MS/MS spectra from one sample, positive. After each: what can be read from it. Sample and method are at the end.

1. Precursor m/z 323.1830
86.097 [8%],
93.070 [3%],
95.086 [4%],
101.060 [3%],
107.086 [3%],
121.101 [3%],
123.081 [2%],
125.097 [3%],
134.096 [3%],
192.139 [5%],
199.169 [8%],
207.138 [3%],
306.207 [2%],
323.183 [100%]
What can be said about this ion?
Small ions: 134.096 C9H12N+, 125.097 C8H13O+, 123.081 C8H11O+, 121.101 C9H13+, 107.086 C8H11+, 101.060 C5H9O2+, 95.086 C7H11+, 93.070 C7H9+, 86.097 C5H12N+. RT = 243 s

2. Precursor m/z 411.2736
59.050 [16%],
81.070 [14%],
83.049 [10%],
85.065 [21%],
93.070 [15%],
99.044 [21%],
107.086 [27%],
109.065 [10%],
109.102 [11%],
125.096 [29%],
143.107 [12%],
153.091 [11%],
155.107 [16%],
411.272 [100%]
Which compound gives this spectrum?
Small ions: 155.107 C9H15O2+, 143.107 C8H15O2+, 125.096 C8H13O+, 109.102 C8H13+, 109.065 C7H9O+, 107.086 C8H11+, 99.044 C5H7O2+, 93.070 C7H9+, 85.065 C5H9O+, 83.049 C5H7O+, 81.070 C6H9+, 59.050 C3H7O+. RT = 224 s

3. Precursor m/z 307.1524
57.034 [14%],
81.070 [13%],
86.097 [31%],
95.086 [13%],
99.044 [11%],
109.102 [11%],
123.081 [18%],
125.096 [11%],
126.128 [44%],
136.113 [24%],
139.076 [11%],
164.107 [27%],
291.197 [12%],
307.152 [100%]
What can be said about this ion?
Small ions: 164.107 C10H14NO+, 139.076 C8H11O2+, 136.113 C9H14N+, 126.128 C8H16N+, 125.096 C8H13O+, 123.081 C8H11O+, 109.102 C8H13+, 99.044 C5H7O2+, 95.086 C7H11+, 86.097 C5H12N+, 81.070 C6H9+, 57.034 C3H5O+. RT = 231 s

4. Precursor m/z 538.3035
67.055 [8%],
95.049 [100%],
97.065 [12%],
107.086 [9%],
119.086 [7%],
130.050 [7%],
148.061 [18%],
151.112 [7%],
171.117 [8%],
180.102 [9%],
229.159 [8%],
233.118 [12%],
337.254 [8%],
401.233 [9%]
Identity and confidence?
Small ions: 171.117 C13H15+, 151.112 C10H15O+, 148.061 C5H10NO4+, 130.050 C5H8NO3+, 119.086 C9H11+, 107.086 C8H11+, 97.065 C6H9O+, 95.049 C6H7O+, 67.055 C5H7+. Tentative formulas, best first: C28H44NO9+ (96% of fragment height). RT = 233 s

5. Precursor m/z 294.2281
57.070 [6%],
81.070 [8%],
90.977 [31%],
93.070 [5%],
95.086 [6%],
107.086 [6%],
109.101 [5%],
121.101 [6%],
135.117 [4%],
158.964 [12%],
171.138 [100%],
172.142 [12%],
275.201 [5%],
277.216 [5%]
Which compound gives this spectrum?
Ion formula C14H32NO5+; adduct and structure open. Some main peaks are unassigned, so the spectrum may be mixed. RT = 254 s

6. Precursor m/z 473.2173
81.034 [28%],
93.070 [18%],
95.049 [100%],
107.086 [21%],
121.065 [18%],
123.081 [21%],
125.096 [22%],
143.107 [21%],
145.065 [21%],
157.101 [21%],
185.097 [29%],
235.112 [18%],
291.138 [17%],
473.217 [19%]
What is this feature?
Ion C26H33O8+, likely [M+H]+ of C26H32O8; structure open. (p = 0.79). RT = 227 s.
Peak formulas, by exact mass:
473.217 = precursor
291.138 = C20H19O2+
235.112 = C17H15O+
185.097 = C13H13O+
157.101 = C12H13+
145.065 = C10H9O+
143.107 = C8H15O2+
125.096 = C8H13O+
123.081 = C8H11O+
121.065 = C8H9O+
107.086 = C8H11+
95.049 = C6H7O+
93.070 = C7H9+
81.034 = C5H5O+

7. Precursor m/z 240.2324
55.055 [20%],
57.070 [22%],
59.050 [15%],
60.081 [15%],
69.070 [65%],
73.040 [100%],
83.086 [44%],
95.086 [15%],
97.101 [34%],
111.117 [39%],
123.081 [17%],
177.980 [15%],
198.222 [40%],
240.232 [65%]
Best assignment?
Tentative composition C15H30NO+. (p = 0.83). RT = 253 s.
Peak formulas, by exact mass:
240.232 = precursor
198.222 = C13H28N+ (loss of C2H2O)
123.081 = C8H11O+
111.117 = C8H15+
97.101 = C7H13+
95.086 = C7H11+
83.086 = C6H11+
69.070 = C5H9+
60.081 = C3H10N+
59.050 = C3H7O+
57.070 = C4H9+
55.055 = C4H7+

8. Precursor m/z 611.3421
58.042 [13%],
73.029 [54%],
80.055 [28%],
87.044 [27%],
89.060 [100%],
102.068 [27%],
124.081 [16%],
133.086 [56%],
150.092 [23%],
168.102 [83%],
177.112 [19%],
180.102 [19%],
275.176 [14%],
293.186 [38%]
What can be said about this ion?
Tentative composition C33H47N4O7+. This scan alone may not settle the call. (p = 0.70). RT = 235 s.
Peak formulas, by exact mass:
293.186 = C16H25N2O3+
275.176 = C16H23N2O2+
180.102 = C10H14NO2+
168.102 = C9H14NO2+
150.092 = C9H12NO+
87.044 = C4H7O2+
73.029 = C3H5O2+

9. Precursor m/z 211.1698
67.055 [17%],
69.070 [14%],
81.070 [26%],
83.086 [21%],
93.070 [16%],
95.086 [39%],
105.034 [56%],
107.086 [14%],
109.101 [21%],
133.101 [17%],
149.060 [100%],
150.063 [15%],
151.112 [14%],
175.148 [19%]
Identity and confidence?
Ion C13H23O2+, likely [M+H]+ of C13H22O2; structure open. (p = 0.85). RT = 251 s.
Peak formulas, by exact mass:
175.148 = C13H19+ (loss of 2 H2O)
151.112 = C10H15O+ (loss of C3H8O)
133.101 = C10H13+ (loss of C3H10O2)
109.101 = C8H13+
107.086 = C8H11+
95.086 = C7H11+
93.070 = C7H9+
83.086 = C6H11+
81.070 = C6H9+
69.070 = C5H9+
67.055 = C5H7+

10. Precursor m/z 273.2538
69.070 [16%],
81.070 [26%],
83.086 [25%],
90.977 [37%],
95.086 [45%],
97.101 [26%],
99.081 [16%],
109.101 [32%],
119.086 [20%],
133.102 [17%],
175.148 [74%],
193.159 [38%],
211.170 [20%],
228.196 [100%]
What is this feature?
Neutral losses: C2H7N to 228.196. Small ions: 109.101 C8H13+, 99.081 C6H11O+, 97.101 C7H13+, 95.086 C7H11+, 83.086 C6H11+, 81.070 C6H9+, 69.070 C5H9+. Tentative formulas, best first: C15H33N2O2+ (65% of fragment height). RT = 249 s

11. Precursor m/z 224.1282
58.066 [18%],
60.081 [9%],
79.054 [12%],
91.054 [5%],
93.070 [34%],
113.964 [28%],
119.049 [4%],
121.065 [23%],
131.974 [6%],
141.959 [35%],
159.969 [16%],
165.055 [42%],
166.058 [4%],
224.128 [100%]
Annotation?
Tentative composition C12H18NO3+. (p = 0.85). RT = 248 s.
Peak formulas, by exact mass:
224.128 = precursor
165.055 = C9H9O3+ (loss of C3H9N)
121.065 = C8H9O+
119.049 = C8H7O+
93.070 = C7H9+
91.054 = C7H7+
79.054 = C6H7+
60.081 = C3H10N+
58.066 = C3H8N+

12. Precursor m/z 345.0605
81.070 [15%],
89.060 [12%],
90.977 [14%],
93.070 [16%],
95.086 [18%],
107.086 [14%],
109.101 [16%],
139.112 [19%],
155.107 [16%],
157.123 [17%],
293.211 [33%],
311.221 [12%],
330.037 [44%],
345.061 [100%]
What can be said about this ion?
Ion C17H13O8+, likely [M+H]+ of C17H12O8; structure open. RT = 247 s

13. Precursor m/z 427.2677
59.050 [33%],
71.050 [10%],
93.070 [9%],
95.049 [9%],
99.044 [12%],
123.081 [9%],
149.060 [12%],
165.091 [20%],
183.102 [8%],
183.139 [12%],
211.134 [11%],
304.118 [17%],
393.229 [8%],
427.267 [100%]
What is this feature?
Small ions: 123.081 C8H11O+, 99.044 C5H7O2+, 95.049 C6H7O+, 93.070 C7H9+, 71.050 C4H7O+, 59.050 C3H7O+. RT = 224 s

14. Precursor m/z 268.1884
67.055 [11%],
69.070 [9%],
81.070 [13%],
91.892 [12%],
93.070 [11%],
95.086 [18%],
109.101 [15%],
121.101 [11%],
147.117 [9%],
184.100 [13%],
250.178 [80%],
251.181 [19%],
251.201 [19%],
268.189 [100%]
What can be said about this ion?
Neutral losses: H2O to 250.178. Small ions: 69.070 C5H9+, 67.055 C5H7+. Tentative formulas, best first: C13H27NNaO3+ (78% of fragment height). RT = 248 s

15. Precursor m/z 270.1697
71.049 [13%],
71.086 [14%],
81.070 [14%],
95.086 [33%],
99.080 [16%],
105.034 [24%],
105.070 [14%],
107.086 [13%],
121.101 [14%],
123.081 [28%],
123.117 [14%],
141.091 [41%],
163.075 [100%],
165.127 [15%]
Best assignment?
Small ions: 165.127 C11H17O+, 141.091 C8H13O2+, 123.117 C9H15+, 123.081 C8H11O+, 121.101 C9H13+, 107.086 C8H11+, 105.070 C8H9+, 99.080 C6H11O+, 95.086 C7H11+, 81.070 C6H9+, 71.086 C5H11+, 71.049 C4H7O+. Tentative formulas, best first: C14H24NO4+ (85% of fragment height). RT = 231 s

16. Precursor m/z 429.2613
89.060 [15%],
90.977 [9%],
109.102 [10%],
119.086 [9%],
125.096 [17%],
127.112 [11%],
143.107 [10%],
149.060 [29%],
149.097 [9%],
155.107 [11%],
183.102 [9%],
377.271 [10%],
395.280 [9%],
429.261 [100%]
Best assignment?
Tentatively 7-Ketodeoxycholic acid, CC(CCC(=O)O)C1CCC2C3C(=O)CC4CC(O)CCC4(C)C3CC(O)C12C or a related isomer (C24H38O5, [M+Na]+). Another ion of the same compound would help confirm this. (p = 0.52). RT = 244 s.
Peak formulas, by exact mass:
429.261 = precursor
377.271 = C23H37O4+ (loss of CHNaO)
183.102 = C10H15O3+
155.107 = C9H15O2+
149.097 = C10H13O+
149.060 = C9H9O2+
143.107 = C8H15O2+
127.112 = C8H15O+
125.096 = C8H13O+
119.086 = C9H11+
109.102 = C8H13+

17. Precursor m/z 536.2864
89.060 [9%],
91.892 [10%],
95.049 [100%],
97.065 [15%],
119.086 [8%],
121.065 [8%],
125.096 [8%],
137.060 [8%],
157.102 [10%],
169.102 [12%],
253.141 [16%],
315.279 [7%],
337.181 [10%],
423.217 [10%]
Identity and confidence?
Tentative composition C28H42NO9+. (p = 0.70). RT = 236 s.
Peak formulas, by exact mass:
423.217 = C26H31O5+
169.102 = C13H13+
157.102 = C12H13+
137.060 = C8H9O2+
125.096 = C8H13O+
121.065 = C8H9O+
119.086 = C9H11+
97.065 = C6H9O+
95.049 = C6H7O+
89.060 = C4H9O2+

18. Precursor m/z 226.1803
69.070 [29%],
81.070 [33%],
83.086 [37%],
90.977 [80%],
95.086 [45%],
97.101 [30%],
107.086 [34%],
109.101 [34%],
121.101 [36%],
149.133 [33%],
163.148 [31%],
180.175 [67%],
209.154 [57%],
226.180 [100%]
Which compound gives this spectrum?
Ion formula C13H24NO2+; adduct and structure open. (p = 0.98). RT = 230 s.
Peak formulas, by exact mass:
226.180 = precursor
209.154 = C13H21O2+ (loss of NH3)
180.175 = C12H22N+ (loss of CH2O2)
163.148 = C12H19+ (loss of CH5NO2)
149.133 = C11H17+ (loss of C2H7NO2)
121.101 = C9H13+
109.101 = C8H13+
107.086 = C8H11+
97.101 = C7H13+
95.086 = C7H11+
83.086 = C6H11+
81.070 = C6H9+
69.070 = C5H9+

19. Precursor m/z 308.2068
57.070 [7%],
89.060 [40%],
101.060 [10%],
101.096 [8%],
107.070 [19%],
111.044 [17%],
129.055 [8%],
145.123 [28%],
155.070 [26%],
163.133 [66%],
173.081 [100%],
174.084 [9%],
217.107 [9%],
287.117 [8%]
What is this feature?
Ion formula C14H30NO6+; adduct and structure open. (p = 1.00). RT = 236 s.
Peak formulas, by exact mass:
163.133 = C8H19O3+
155.070 = C8H11O3+
145.123 = C8H17O2+
129.055 = C6H9O3+
111.044 = C6H7O2+
107.070 = C4H11O3+
101.096 = C6H13O+
101.060 = C5H9O2+
89.060 = C4H9O2+
57.070 = C4H9+

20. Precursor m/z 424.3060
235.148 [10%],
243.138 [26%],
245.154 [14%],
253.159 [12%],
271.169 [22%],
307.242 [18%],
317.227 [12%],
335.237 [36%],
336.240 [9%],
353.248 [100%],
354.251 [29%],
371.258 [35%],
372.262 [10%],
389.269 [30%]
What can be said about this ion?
[M+NH4]+ of C24H38O5; best candidate, uncertain: 7-Ketodeoxycholic acid, CC(CCC(=O)O)C1CCC2C3C(=O)CC4CC(O)CCC4(C)C3CC(O)C12C. (p = 0.65). RT = 243 s.
Chance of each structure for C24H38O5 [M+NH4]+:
7-Ketodeoxycholic acid, CC(CCC(=O)O)C1CCC2C3C(=O)CC4CC(O)CCC4(C)C3CC(O)C12C 65%
something else 35%
Peak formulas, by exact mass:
389.269 = C24H37O4+ (loss of H2O + NH3)
371.258 = C24H35O3+ (loss of 2 H2O + NH3)
353.248 = C24H33O2+ (loss of H9NO3)
335.237 = C24H31O+ (loss of H11NO4)
307.242 = C23H31+

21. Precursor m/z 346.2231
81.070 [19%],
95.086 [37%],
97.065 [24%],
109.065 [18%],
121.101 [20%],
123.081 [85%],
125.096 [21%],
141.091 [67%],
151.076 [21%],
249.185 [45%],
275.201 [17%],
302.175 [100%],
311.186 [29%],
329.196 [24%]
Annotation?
Ion C17H32NO6+, likely [M+NH4]+ of C17H28O6; structure open. (p = 0.86). RT = 242 s.
Peak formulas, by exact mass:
329.196 = C17H29O6+ (loss of NH3)
311.186 = C17H27O5+ (loss of H2O + NH3)
249.185 = C16H25O2+ (loss of CH7NO4)
151.076 = C9H11O2+
141.091 = C8H13O2+
125.096 = C8H13O+
123.081 = C8H11O+
121.101 = C9H13+
109.065 = C7H9O+
97.065 = C6H9O+
95.086 = C7H11+
81.070 = C6H9+

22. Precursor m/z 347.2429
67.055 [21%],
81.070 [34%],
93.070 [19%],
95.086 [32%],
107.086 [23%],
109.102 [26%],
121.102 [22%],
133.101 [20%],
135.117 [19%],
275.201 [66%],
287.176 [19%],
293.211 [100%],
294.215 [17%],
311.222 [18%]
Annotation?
Ion C18H35O6+, likely [M+H]+ of C18H34O6; structure open. Class: Fatty Acyls. (p = 0.97). RT = 229 s.
Chance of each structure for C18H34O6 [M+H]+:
Phloionic acid, O=C(O)CCCCCCCC(O)C(O)CCCCCCCC(=O)O 30%
something else 70%
Peak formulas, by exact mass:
311.222 = C18H31O4+ (loss of 2 H2O)
293.211 = C18H29O3+ (loss of 3 H2O)
275.201 = C18H27O2+ (loss of H8O4)
135.117 = C10H15+
133.101 = C10H13+
121.102 = C9H13+
109.102 = C8H13+
107.086 = C8H11+
95.086 = C7H11+
93.070 = C7H9+
81.070 = C6H9+
67.055 = C5H7+

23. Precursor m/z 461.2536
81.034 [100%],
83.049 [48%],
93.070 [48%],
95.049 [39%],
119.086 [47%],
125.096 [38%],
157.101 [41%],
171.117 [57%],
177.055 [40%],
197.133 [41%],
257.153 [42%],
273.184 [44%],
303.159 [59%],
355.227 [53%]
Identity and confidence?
Tentative composition C26H37O7+. (p = 0.80). RT = 249 s.
Peak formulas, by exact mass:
355.227 = C23H31O3+
303.159 = C18H23O4+
257.153 = C17H21O2+
197.133 = C15H17+
177.055 = C10H9O3+
171.117 = C13H15+
157.101 = C12H13+
125.096 = C8H13O+
119.086 = C9H11+
95.049 = C6H7O+
93.070 = C7H9+
83.049 = C5H7O+
81.034 = C5H5O+

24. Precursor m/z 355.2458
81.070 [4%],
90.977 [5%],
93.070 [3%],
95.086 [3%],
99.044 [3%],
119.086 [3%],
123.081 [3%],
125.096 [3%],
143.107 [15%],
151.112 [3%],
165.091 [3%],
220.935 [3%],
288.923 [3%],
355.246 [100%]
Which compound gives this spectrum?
Small ions: 151.112 C10H15O+, 143.107 C8H15O2+, 125.096 C8H13O+, 123.081 C8H11O+, 119.086 C9H11+, 99.044 C5H7O2+, 95.086 C7H11+, 93.070 C7H9+, 81.070 C6H9+. RT = 229 s

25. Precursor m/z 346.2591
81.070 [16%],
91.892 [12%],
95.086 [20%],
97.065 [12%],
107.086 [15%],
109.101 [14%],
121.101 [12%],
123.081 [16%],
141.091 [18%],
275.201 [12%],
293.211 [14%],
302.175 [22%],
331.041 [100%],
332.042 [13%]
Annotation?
Ion C18H36NO5+, likely [M+NH4]+ of C18H32O5; structure open. (p = 0.92). RT = 244 s.
Peak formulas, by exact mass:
293.211 = C18H29O3+ (loss of 2 H2O + NH3)
275.201 = C18H27O2+ (loss of H9NO3)
141.091 = C8H13O2+
123.081 = C8H11O+
121.101 = C9H13+
109.101 = C8H13+
107.086 = C8H11+
97.065 = C6H9O+
95.086 = C7H11+
81.070 = C6H9+

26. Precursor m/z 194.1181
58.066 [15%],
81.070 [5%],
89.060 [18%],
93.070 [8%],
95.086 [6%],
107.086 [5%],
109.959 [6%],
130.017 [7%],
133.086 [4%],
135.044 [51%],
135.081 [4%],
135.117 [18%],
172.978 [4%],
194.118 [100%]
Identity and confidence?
Tentative composition C11H16NO2+. (p = 0.80). RT = 247 s.
Chance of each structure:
(3-carboxyphenyl)methyl-trimethylazanium, C[N+](C)(C)Cc1cccc(C(=O)O)c1 as [M]+ 30%
(4-carboxyphenyl)methyl-trimethylazanium, C[N+](C)(C)Cc1ccc(C(=O)O)cc1 as [M]+ 17%
1,3-Benzodioxolylbutanamine, CCC(N)Cc1ccc2c(c1)OCO2 as [M+H]+ 7%
something else 46%
Peak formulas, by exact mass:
194.118 = precursor
135.117 = C10H15+ (loss of CHNO2)
135.081 = C9H11O+ (loss of C2H5NO)
135.044 = C8H7O2+ (loss of C3H9N)
107.086 = C8H11+ (loss of C3H5NO2)
95.086 = C7H11+ (loss of C4H5NO2)
93.070 = C7H9+
81.070 = C6H9+
58.066 = C3H8N+

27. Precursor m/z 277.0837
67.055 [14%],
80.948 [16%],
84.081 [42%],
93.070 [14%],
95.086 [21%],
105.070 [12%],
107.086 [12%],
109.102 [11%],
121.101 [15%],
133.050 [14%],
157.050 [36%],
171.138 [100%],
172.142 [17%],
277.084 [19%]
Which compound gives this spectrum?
Small ions: 133.050 C5H9O4+, 121.101 C9H13+, 109.102 C8H13+, 107.086 C8H11+, 105.070 C8H9+, 95.086 C7H11+, 93.070 C7H9+, 84.081 C5H10N+, 67.055 C5H7+. RT = 235 s

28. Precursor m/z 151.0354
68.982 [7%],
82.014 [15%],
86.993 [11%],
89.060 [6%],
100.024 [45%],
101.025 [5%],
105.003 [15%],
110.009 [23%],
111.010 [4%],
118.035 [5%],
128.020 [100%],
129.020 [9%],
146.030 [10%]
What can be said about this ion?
Probably not a sample metabolite as such: magnesium adduct ion, MgC5H7N2O2+. (p = 0.79). RT = 228 s

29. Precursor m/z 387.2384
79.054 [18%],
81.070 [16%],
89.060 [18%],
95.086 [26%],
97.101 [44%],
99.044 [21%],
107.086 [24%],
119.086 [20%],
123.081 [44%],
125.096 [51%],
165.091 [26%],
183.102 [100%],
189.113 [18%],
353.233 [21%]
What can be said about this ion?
Ion formula C20H35O7+; adduct and structure open. This scan alone may not settle the call. (p = 0.97). RT = 234 s.
Peak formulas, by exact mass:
189.113 = C9H17O4+
183.102 = C10H15O3+
165.091 = C10H13O2+
125.096 = C8H13O+
123.081 = C8H11O+
119.086 = C9H11+
107.086 = C8H11+
99.044 = C5H7O2+
97.101 = C7H13+
95.086 = C7H11+
89.060 = C4H9O2+
81.070 = C6H9+
79.054 = C6H7+

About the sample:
Species: Homo sapiens
MS platform: Q Exactive
Study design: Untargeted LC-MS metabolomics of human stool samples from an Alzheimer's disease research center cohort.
Sample: material: stool
Dataset: U19 Stanford ADRC Samples
Tags: metabolomics, stool samples
Repository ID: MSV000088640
